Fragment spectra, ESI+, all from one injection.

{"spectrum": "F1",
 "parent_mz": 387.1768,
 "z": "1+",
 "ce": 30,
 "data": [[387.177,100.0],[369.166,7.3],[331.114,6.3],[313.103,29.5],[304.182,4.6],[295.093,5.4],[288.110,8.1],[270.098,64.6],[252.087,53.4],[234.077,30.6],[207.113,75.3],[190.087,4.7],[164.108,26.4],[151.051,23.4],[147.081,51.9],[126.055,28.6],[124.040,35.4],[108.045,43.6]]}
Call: Best ion formula, uncertain: C17H27N2O8+. Estimated probability 0.66. tR 394 s.
Annotated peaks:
m/z 387.177 C17H27N2O8+ precursor
m/z 369.166 C17H25N2O7+
m/z 331.114 C13H19N2O8+
m/z 270.098 C12H16NO6+
m/z 252.087 C12H14NO5+
m/z 207.113 C11H15N2O2+
m/z 190.087 C11H12NO2+
m/z 164.108 C10H14NO+
m/z 151.051 C7H7N2O2+
m/z 147.081 C10H11O+
m/z 126.055 C6H8NO2+
m/z 124.040 C6H6NO2+
m/z 108.045 C6H6NO+

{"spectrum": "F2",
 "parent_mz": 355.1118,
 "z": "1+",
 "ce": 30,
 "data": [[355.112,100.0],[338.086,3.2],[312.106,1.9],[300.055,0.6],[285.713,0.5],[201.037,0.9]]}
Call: Best ion formula, uncertain: C19H19N2O3S+. Estimated probability 0.54. tR 398 s.
Annotated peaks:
m/z 355.112 C19H19N2O3S+ precursor
m/z 338.086 C19H16NO3S+
m/z 312.106 C18H18NO2S+
m/z 201.037 C12H9OS+
Candidates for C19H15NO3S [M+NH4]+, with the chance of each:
0.30 Ezutromid, CCS(=O)(=O)c1ccc2oc(-c3ccc4ccccc4c3)nc2c1
0.70 something else

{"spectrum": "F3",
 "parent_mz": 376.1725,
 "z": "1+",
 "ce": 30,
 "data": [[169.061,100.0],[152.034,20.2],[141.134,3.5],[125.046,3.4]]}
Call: Best ion formula, uncertain: C15H26N3O8+. A better scan would help confirm this. Estimated probability 0.79. tR 411 s.
Annotated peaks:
m/z 169.061 C7H9N2O3+
m/z 152.034 C7H6NO3+

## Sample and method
Source: Homo sapiens
Acquired on: Thermo Q Exactive Plus Orbitrap
This injection: time: time point 1; method: HILIC, positive mode; material: jejunum lumen supernatant; factor: Time point 1
Title: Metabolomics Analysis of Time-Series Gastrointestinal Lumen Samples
